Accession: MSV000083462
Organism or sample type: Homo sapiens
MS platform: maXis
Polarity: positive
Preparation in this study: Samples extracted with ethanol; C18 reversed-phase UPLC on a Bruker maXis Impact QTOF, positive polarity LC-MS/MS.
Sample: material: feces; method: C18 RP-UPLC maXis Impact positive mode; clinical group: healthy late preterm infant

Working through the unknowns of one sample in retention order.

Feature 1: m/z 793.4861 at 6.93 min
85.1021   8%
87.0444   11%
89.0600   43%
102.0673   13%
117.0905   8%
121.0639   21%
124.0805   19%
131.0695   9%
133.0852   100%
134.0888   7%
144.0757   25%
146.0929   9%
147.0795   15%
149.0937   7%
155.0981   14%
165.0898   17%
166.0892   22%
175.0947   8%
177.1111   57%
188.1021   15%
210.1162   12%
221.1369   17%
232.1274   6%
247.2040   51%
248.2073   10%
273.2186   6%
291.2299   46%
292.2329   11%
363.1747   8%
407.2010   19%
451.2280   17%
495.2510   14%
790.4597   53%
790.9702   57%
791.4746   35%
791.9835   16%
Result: Small ions: 144.0757 C5H10N3O2+, 89.0600 C4H9O2+, 87.0444 C4H7O2+. Formula: undetermined. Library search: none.

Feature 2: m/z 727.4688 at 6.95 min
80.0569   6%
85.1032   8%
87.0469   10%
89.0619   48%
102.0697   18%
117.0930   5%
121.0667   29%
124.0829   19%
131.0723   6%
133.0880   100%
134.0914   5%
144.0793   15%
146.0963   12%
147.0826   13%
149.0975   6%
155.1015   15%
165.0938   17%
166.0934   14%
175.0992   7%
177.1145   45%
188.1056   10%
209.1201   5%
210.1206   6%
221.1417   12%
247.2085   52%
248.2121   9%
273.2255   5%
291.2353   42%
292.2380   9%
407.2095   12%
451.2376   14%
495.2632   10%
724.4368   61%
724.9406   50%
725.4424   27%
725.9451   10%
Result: Best ion formula, uncertain: C37H68NaO12+. This ion alone may not settle the call.

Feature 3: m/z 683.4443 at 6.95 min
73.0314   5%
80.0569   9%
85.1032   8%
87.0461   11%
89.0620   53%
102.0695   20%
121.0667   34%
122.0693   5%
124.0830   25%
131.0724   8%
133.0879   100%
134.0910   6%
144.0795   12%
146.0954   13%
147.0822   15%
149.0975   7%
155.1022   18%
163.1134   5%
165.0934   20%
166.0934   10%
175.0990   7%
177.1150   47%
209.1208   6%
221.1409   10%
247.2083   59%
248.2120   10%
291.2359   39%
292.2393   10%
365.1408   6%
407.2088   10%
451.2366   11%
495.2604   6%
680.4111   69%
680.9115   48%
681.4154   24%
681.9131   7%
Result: Best ion formula, uncertain: C35H64NaO11+. A better scan would help confirm this.

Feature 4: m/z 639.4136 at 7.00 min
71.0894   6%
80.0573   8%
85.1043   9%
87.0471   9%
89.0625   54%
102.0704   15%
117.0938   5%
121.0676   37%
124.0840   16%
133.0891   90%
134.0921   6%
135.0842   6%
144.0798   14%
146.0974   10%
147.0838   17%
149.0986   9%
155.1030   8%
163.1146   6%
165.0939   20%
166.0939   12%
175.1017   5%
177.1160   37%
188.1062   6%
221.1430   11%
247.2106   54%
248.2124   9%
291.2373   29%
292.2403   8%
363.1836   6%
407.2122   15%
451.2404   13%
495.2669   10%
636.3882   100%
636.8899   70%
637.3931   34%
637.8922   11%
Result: Best ion formula, uncertain: C33H60NaO10+. A better scan would help confirm this.

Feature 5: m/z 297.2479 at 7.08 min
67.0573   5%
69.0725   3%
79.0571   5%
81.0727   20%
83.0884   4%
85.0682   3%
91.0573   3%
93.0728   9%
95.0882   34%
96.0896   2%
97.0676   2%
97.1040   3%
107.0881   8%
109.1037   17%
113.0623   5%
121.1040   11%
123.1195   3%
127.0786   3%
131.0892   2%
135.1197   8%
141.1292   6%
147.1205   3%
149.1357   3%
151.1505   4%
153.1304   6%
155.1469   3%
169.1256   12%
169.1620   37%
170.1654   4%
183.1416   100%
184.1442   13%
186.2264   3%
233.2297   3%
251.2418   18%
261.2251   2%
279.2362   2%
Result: Neutral losses: CH2O2 to 251.2418. Formula: undetermined. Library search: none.

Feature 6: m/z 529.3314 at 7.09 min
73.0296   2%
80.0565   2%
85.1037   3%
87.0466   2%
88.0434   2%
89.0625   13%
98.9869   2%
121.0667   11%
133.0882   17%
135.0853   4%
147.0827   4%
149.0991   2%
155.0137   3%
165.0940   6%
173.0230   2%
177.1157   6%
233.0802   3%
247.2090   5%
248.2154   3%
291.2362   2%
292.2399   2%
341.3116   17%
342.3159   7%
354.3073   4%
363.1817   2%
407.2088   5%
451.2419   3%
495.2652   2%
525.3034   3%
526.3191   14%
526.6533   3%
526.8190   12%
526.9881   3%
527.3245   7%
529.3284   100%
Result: Best ion formula, uncertain: C26H51NaO7P+. This ion alone may not settle the call.

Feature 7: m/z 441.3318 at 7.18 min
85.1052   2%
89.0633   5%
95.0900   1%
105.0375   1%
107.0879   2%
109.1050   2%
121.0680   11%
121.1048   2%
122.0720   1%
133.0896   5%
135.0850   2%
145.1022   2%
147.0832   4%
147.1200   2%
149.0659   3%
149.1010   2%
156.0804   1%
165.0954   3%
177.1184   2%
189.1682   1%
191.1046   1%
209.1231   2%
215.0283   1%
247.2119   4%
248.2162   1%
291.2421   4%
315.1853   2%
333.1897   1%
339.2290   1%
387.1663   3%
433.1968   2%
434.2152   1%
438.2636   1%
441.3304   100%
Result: Best ion formula, uncertain: C24H45N2O5+. A better scan would help confirm this.

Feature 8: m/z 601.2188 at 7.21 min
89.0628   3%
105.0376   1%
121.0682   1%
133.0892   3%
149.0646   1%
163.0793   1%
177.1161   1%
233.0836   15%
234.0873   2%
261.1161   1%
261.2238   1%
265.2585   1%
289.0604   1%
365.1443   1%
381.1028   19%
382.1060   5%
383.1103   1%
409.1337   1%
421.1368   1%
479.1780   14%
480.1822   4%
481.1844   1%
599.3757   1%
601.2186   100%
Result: Best ion formula, uncertain: C25H38NaO15+. This spectrum alone may not be enough to confirm it.

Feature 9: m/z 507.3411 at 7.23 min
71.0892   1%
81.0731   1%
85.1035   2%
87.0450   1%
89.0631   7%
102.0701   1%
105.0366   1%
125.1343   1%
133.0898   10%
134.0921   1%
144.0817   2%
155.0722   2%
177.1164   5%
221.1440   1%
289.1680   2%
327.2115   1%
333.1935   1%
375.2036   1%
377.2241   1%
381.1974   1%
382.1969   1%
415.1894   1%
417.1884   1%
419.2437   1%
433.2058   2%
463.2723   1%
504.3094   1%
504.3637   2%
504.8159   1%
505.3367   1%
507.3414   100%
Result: Small ions: 144.0817 C10H10N+, 125.1343 C9H17+, 87.0450 C4H7O2+. Formula: undetermined. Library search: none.

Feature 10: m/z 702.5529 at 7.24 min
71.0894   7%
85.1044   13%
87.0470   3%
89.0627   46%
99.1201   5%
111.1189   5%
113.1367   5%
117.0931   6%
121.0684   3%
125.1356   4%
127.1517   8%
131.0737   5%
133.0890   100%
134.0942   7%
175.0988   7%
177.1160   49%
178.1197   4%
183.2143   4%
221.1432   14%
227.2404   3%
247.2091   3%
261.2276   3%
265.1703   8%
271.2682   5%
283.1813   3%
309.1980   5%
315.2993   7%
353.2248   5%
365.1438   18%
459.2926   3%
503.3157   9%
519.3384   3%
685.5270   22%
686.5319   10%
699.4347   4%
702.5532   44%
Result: Neutral losses: NH3 to 685.5270. Small ions: 117.0931 C6H13O2+. Formula: undetermined. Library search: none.

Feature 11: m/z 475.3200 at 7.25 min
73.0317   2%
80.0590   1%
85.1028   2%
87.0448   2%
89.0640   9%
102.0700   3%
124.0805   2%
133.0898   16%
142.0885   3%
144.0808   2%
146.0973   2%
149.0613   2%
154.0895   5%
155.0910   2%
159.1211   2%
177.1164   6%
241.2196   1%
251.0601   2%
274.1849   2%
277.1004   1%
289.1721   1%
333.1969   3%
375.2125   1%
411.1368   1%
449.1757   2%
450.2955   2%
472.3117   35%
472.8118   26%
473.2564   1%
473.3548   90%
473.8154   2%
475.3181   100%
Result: Best ion formula, uncertain: C27H43N2O5+. This spectrum alone may not be enough to confirm it. Some main peaks are unassigned, so the spectrum may be mixed.

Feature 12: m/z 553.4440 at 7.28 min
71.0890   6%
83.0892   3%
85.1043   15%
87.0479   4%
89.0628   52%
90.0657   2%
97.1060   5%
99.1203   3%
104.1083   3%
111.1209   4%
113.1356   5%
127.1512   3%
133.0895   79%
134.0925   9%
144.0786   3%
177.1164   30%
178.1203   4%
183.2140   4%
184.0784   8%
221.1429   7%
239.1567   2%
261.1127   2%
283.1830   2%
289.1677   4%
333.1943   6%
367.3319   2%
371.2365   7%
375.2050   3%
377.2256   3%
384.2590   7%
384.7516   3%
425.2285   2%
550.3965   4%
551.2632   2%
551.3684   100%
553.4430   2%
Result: Best ion formula, uncertain: C28H61N2O8+. This ion alone may not settle the call. Some main peaks are unassigned, so the spectrum may be mixed.

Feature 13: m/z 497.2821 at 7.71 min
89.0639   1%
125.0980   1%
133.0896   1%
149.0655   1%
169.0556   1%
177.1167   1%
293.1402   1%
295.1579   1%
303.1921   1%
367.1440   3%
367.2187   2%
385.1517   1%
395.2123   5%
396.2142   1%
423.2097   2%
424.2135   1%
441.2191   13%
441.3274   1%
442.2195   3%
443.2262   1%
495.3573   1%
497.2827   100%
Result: Neutral losses: C4H8 to 441.2191. Small ions: 125.0980 C8H13O+. Formula: undetermined. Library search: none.

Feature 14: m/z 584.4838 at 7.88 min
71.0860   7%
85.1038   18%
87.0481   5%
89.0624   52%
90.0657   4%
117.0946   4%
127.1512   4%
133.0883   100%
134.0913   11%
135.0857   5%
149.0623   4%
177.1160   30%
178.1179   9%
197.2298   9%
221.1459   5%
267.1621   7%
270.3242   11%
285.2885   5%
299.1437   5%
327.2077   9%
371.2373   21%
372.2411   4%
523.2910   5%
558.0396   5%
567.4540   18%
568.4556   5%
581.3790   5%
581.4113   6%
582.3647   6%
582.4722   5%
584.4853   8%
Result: Neutral losses: NH3 to 567.4540. Small ions: 71.0860 C5H11+. Formula: undetermined. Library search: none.

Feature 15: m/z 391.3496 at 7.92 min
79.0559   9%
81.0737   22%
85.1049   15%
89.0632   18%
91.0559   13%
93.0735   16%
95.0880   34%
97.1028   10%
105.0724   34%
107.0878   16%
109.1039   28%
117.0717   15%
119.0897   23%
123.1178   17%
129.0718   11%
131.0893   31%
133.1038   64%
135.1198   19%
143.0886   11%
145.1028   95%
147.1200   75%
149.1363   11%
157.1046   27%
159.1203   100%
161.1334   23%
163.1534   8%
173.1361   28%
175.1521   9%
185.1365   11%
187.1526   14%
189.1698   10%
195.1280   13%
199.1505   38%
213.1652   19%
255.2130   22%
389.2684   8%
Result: Small ions: 161.1334 C12H17+, 123.1178 C9H15+, 97.1028 C7H13+. Formula: undetermined. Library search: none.

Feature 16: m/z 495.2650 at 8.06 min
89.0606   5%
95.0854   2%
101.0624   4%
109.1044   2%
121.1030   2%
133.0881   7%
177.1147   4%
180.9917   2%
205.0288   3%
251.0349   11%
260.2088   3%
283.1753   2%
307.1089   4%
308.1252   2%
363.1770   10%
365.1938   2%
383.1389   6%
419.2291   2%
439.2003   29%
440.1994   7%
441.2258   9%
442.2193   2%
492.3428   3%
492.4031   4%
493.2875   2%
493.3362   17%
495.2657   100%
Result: Neutral losses: C4H8 to 439.2003. Best ion formula, uncertain: C30H40O4P+. A better scan would help confirm this.
